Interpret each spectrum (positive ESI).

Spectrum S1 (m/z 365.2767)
76.0368;1.2, 119.0847;1.1 = C9H11+, 126.0532;5.7 = C4H9NNaO2+, 240.2294;8.2, 241.2408;1.8, 262.2122;9.7 = C15H29NNaO+, 263.2172;2.3, 307.2724;19.0, 308.2746;6.2, 365.2762;100.0 = C19H38N2NaO3+ precursor
Annotation: [M+Na]+ of C19H38N2O3; probably Lauramidopropyl betaine, CCCCCCCCCCCC(=O)NCCC[N+](C)(C)CC(=O)[O-] or a near isomer. Eluted at 4.6 min.
Chance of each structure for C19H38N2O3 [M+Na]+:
- 0.89 Lauramidopropyl betaine, CCCCCCCCCCCC(=O)NCCC[N+](C)(C)CC(=O)[O-]
- 0.11 other

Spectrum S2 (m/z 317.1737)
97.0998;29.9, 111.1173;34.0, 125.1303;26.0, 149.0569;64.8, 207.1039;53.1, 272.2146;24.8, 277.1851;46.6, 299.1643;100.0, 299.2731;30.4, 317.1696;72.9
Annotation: Precursor loses H2O to 299.1643. Fragments with one fitting formula: 111.1173 C8H15+, 97.0998 C7H13+. No confident formula. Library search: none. Eluted at 4.7 min.

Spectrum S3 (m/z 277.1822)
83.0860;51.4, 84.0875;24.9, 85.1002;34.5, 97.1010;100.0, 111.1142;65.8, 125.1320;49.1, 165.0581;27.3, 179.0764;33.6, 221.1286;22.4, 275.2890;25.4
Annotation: Ion formula probably C14H29O3S+. A better scan would help confirm this. Much of the strong signal is not assigned to this ion. Eluted at 4.8 min.

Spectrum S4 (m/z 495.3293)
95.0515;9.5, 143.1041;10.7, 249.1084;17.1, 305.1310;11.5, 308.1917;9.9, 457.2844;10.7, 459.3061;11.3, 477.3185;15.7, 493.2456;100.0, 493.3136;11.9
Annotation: Ion formula probably C28H47O7+. A better scan would help confirm this. Much of the strong signal is not assigned to this ion. Eluted at 4.7 min.

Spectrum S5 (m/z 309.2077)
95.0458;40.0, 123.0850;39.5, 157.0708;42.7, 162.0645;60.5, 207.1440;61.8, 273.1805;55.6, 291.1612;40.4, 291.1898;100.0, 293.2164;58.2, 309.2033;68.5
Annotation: Ion formula probably C18H29O4+. A better scan would help confirm this. Much of the strong signal is not assigned to this ion. Eluted at 4.8 min.

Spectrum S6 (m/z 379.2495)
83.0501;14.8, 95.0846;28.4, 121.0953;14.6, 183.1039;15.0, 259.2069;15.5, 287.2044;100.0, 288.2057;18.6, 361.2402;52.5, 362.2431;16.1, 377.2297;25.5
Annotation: Ion formula probably C22H35O5+. A better scan would help confirm this. Much of the strong signal is not assigned to this ion. Eluted at 4.7 min.

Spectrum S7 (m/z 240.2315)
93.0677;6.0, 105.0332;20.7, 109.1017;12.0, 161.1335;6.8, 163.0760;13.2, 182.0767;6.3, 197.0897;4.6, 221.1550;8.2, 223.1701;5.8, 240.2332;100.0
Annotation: Ion formula probably C15H30NO+. May be an in-source fragment. Eluted at 4.7 min.

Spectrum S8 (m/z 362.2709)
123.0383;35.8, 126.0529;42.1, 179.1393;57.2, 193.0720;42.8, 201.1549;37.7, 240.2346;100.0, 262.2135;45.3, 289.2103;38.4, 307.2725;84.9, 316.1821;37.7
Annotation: Ion formula probably C22H36NO3+. A better scan would help confirm this. Much of the strong signal is not assigned to this ion. Eluted at 4.7 min.

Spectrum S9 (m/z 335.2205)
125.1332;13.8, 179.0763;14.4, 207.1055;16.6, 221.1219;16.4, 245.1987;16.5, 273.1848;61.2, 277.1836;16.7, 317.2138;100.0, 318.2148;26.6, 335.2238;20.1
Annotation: Ion formula probably C20H31O4+. Eluted at 4.8 min.

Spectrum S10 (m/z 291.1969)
245.1933;4.3 = C14H29OS+, 273.1875;100.0 = C15H29O2S+, 274.1918;17.3, 275.1906;4.5, 291.1971;17.1 = C15H31O3S+ precursor
Annotation: C15H31O3S+; most likely C15H30O3S as [M+H]+. No structure assigned. Eluted at 4.7 min.

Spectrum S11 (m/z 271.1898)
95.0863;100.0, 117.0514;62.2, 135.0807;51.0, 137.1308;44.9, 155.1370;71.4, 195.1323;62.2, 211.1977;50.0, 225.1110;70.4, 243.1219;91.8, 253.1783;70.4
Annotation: Precursor loses H2O to 253.1783. Fragments with one fitting formula: 95.0863 C7H11+. No confident formula. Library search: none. Eluted at 4.7 min.

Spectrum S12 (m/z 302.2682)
183.1719;11.8, 200.2008;6.8 = C12H26NO+, 236.2358;11.9 = C16H30N+, 237.2351;6.3, 246.2261;5.9, 264.2337;4.7, 266.2487;100.0 = C17H32NO+, 267.2522;23.8, 284.2563;26.5 = C17H34NO2+, 302.2688;24.4 = C17H36NO3+ precursor
Annotation: Ion formula probably C17H36NO3+. A better scan would help confirm this. Eluted at 4.7 min.
Chance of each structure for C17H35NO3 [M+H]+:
- 0.10 2-dodecyl-5-(hydroxymethyl)pyrrolidine-3,4-diol, CCCCCCCCCCCCC1NC(CO)C(O)C1O
- 0.05 2-(hydroxymethyl)-6-undecylpiperidine-3,4-diol, CCCCCCCCCCCC1CC(O)C(O)C(CO)N1
- 0.03 2-(1-hydroxytridecyl)pyrrolidine-3,4-diol, CCCCCCCCCCCCC(O)C1NCC(O)C1O
- 0.82 other

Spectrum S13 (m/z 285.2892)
240.2307;81.7 = C15H30NO+, 241.2351;8.9, 285.2884;100.0 = C17H37N2O+ precursor
Annotation: [M+H]+ of C17H36N2O; probably N-[3-(Dimethylamino)propyl]dodecanamide, CCCCCCCCCCCC(=O)NCCCN(C)C or a near isomer. Eluted at 4.8 min.
Chance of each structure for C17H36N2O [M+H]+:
- 0.90 N-[3-(Dimethylamino)propyl]dodecanamide, CCCCCCCCCCCC(=O)NCCCN(C)C
- 0.10 other

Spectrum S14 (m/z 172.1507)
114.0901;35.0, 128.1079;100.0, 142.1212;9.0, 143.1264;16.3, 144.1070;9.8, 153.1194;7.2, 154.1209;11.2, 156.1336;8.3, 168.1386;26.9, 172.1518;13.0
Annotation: No confident formula. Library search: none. Eluted at 4.7 min.

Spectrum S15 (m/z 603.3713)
109.1038;10.8, 263.1625;12.1, 273.1878;21.7 = C15H29O2S+, 312.2202;15.2, 313.1794;100.0, 314.1786;17.3, 315.1886;10.7, 335.1904;11.3 = C16H31O5S+, 569.3480;10.8, 603.3754;19.3 = C30H60NaO6S2+ precursor
Annotation: Ion formula probably C30H60NaO6S2+. This ion alone may not settle the call. Eluted at 4.8 min.

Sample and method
Species: Homo sapiens
Acquired on: maXis
Preparation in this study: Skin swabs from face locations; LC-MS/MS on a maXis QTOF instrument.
Time: day 1, 8 hours after first use
Material: facial skin swab
Treatment: Colgate facial cleanser
Study: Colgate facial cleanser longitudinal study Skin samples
Keywords: Facial cleanser, skin, temporal
Accession: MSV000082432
